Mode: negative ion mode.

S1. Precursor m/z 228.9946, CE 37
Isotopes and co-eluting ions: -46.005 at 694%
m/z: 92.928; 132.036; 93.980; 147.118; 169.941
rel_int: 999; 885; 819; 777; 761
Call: Reads as inorganic or metal-containing ion. Confidence 0.65. Retention 8.5 min.

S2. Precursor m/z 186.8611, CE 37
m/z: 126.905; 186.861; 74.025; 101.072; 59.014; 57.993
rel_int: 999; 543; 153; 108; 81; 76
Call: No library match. Formula: undetermined. The spectrum may be mixed. Retention 13.5 min.

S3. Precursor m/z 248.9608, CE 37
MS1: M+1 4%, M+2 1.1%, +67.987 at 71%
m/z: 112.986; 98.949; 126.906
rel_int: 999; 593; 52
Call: Reads as inorganic or metal-containing ion. Confidence 0.65. Retention 8.8 min.

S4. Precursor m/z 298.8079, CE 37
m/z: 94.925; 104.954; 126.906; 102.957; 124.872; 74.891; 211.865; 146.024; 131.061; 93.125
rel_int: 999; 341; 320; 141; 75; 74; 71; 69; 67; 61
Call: Reads as inorganic or metal-containing ion. Confidence 0.65. Retention 7.5 min.

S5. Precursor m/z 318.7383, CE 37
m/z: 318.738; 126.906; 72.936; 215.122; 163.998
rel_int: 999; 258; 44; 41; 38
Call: Reads as inorganic or metal-containing ion. Confidence 0.65. Retention 10.5 min.

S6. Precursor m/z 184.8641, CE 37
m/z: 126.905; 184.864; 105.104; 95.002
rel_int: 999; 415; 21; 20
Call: Reads as inorganic or metal-containing ion. Confidence 0.65. Retention 11.0 min.

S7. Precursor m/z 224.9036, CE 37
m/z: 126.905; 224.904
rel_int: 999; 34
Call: Reads as inorganic or metal-containing ion. Confidence 0.65. Retention 10.6 min.

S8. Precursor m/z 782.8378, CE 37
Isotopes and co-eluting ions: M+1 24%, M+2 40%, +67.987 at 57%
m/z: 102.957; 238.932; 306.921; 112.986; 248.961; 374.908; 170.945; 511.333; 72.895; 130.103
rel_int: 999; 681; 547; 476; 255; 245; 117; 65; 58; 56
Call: Likely salt cluster ion: C11H11O22ClNa11-. Confidence 0.92. Retention 7.8 min.

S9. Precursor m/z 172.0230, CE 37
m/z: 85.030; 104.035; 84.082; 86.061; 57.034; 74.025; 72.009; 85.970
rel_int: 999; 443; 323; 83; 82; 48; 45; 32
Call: Best ion formula, uncertain: C4H7NNaO5-. This ion alone may not settle the call. Confidence 0.86. The spectrum may be mixed. Retention 9.7 min.
Assigned peaks: 57.034 C3H5O-; 72.009 C2H2NO2-; 74.025 C2H4NO2-; 85.030 C4H5O2-; 104.035 C3H6NO3-

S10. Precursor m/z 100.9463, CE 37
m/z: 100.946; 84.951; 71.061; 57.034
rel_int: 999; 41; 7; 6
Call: Reads as inorganic or metal-containing ion. Confidence 0.80. Retention 13.0 min.

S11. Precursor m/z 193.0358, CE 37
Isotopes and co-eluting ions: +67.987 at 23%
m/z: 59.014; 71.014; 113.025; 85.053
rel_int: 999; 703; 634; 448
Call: Tentatively 2,3,4,5-tetrahydroxy-6-oxohexanoic acid, O=CC(O)C(O)C(O)C(O)C(=O)O or a related isomer (C6H10O7, [M-H]-). Confidence 0.52. Retention 14.3 min.
Assigned peaks: 59.014 C2H3O2-; 71.014 C3H3O2-; 113.025 C5H5O3-
Possible structures for C6H10O7 [M-H]- (probability): 0.41 2,3,4,5-tetrahydroxy-6-oxohexanoic acid, O=CC(O)C(O)C(O)C(O)C(=O)O; 0.09 Glucuronic acid, O=C(O)C1OC(O)C(O)C(O)C1O; 0.07 sorbosonic acid, O=C(O)C(=O)C(O)C(O)C(O)CO; 0.43 not listed

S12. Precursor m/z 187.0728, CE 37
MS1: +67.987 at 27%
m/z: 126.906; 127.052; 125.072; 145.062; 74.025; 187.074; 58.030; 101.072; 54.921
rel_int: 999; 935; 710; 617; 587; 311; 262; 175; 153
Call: Ion formula C7H11N2O4-; adduct and structure open. Confidence 1.00. Retention 7.8 min.
Assigned peaks: 58.030 C2H4NO-; 74.025 C2H4NO2-; 101.072 C4H9N2O-; 125.072 C6H9N2O-; 127.052 C5H7N2O2-; 145.062 C5H9N2O3-; 187.074 C7H11N2O4- precursor

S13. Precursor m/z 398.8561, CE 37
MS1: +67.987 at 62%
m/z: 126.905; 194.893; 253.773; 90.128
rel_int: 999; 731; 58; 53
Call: Reads as inorganic or metal-containing ion. Confidence 0.65. Retention 8.5 min.

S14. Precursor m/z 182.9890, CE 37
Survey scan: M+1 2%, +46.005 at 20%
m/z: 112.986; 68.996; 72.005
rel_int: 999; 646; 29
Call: Ion formula C3HF6O2-; adduct and structure open. A better scan would help confirm this. Confidence 0.98. Retention 9.4 min.
Assigned peaks: 68.996 CF3-; 112.986 C2F3O2-

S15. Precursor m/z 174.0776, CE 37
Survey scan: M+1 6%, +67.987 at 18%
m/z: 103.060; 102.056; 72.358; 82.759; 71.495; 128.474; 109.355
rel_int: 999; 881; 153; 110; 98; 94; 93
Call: Ion C7H12NO4-, likely [M-H]- of C7H13NO4; structure open. Much of the strong signal is not assigned to this ion. Retention 13.5 min.

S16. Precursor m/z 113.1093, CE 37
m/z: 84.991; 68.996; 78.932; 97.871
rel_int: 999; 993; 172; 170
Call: Best ion formula, uncertain: C6H13N2-. A better scan would help confirm this. Much of the strong signal is not assigned to this ion. The spectrum may be mixed. Retention 8.0 min.

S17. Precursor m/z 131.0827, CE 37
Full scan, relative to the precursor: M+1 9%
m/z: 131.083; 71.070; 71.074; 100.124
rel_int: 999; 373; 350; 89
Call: Best ion formula, uncertain: C5H11N2O2-. Retention 10.8 min.

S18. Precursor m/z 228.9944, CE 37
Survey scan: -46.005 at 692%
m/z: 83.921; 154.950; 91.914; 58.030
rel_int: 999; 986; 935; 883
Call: Best ion formula, uncertain: C9H7Cl2N2O-. Much of the strong signal is not assigned to this ion. Retention 9.9 min.

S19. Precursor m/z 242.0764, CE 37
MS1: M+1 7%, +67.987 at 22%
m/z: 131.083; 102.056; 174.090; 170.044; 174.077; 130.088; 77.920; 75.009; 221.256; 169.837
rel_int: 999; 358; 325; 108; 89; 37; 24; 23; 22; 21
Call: Best ion formula, uncertain: C7H13N3NaO5-. This ion alone may not settle the call. Confidence 0.79. Retention 12.1 min.
Assigned peaks: 102.056 C4H8NO2-; 131.083 C5H11N2O2-; 170.044 C5H9NNaO4-; 174.077 C7H12NO4-; 174.090 C6H12N3O3-

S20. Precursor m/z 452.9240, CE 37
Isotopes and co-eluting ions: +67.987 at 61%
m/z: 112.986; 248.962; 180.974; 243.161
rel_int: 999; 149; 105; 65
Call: Reads as inorganic or metal-containing ion. Confidence 0.80. Retention 9.8 min.

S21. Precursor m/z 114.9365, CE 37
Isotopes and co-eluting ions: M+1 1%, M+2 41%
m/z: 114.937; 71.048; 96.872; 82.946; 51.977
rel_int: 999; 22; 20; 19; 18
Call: Reads as inorganic or metal-containing ion. Confidence 0.65. Retention 9.0 min.

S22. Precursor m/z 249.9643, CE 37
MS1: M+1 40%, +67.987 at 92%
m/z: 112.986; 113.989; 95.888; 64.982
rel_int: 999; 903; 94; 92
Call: Reads as inorganic or metal-containing ion. Confidence 0.65. Retention 8.1 min.

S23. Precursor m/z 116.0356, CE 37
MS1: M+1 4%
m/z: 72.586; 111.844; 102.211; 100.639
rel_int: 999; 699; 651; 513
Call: Ion formula C4H6NO3-; adduct and structure open. A better scan would help confirm this. Much of the strong signal is not assigned to this ion. Retention 14.2 min.

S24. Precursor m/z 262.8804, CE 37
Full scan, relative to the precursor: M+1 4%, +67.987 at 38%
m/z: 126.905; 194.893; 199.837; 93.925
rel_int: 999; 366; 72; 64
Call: Reads as inorganic or metal-containing ion. Confidence 0.65. Retention 13.5 min.

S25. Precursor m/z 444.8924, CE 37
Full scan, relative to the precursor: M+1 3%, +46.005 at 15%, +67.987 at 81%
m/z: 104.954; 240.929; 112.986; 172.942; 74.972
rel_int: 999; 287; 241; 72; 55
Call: Reads as inorganic or metal-containing ion. Confidence 0.80. Retention 7.7 min.

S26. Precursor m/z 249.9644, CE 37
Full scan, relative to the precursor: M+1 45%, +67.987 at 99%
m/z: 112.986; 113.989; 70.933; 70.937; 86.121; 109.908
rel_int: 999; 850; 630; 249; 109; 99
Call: Reads as inorganic or metal-containing ion. Confidence 0.65. Retention 8.5 min.

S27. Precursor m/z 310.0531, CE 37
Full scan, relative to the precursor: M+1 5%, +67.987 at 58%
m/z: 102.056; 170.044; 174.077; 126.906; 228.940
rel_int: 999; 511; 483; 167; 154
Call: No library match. Candidate ion formulas, none certain: C8H12N3O10- (score 0.39, explains 75%). Retention 9.7 min.

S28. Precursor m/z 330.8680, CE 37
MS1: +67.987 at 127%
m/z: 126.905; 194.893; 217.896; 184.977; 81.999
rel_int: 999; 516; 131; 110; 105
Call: Reads as inorganic or metal-containing ion. Confidence 0.65. Retention 10.0 min.

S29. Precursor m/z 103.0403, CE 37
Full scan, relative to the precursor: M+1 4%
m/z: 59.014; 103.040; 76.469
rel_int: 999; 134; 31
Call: Ion formula C4H7O3-; adduct and structure open. A better scan would help confirm this. Confidence 0.98. Retention 13.2 min.
Assigned peaks: 59.014 C2H3O2-; 103.040 C4H7O3- precursor

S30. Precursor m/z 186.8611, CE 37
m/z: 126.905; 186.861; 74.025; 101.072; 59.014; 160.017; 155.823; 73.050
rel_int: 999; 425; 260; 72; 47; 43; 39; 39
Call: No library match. Formula: undetermined. The spectrum may be mixed. Retention 11.1 min.

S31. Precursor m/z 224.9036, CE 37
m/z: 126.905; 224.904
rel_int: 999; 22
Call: Reads as inorganic or metal-containing ion. Confidence 0.65. Retention 9.7 min.

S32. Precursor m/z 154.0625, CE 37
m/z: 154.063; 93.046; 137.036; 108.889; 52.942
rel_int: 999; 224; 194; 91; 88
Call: Likely histidine, NC(Cc1c[nH]cn1)C(=O)O or a close isomer (C6H9N3O2, [M-H]-). Class: Carboxylic acids and derivatives. Confidence 0.73. Retention 10.5 min.
Assigned peaks: 93.046 C5H5N2-; 137.036 C6H5N2O2-; 154.063 C6H8N3O2- precursor
Possible structures for C6H9N3O2 [M-H]- (probability): 0.48 histidine, NC(Cc1c[nH]cn1)C(=O)O; 0.08 3-Imidazolyl-alanine, NC(Cc1ncc[nH]1)C(=O)O; 0.03 2-amino-3-(2H-imidazol-4-yl)propanoic acid, NC(CC1=NCN=C1)C(=O)O; 0.41 not listed

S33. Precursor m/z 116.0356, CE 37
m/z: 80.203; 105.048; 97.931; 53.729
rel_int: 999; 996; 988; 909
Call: Ion formula C4H6NO3-; adduct and structure open. A better scan would help confirm this. Much of the strong signal is not assigned to this ion. Retention 11.3 min.

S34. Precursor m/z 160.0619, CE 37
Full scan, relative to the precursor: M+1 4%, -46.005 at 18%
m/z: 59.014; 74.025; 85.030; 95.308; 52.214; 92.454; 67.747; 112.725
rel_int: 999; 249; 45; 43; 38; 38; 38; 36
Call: Ion formula C6H10NO4-; adduct and structure open. Confidence 1.00. Retention 12.8 min.
Assigned peaks: 59.014 C2H3O2-; 74.025 C2H4NO2-; 85.030 C4H5O2-

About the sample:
Organism: Mus musculus
Acquired on: Thermo Q Exactive Plus Orbitrap
Preparation in this study: Hepatocytes extracted on dry ice with 80:20 methanol:water, dried, reconstituted in acetonitrile:methanol:water; mixed mode HILICpak VT50 2D column, Q Exactive Plus, negative ESI, full MS 65-975 m/z.
Time: 60 min after glutamine
Treatment: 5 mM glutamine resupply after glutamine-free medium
Genotype: wild type
Material: primary hepatocytes
Sample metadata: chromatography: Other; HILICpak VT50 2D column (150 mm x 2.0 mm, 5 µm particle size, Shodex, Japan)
Data set: GLS2KO vs WT mouse hepatocytes
Repository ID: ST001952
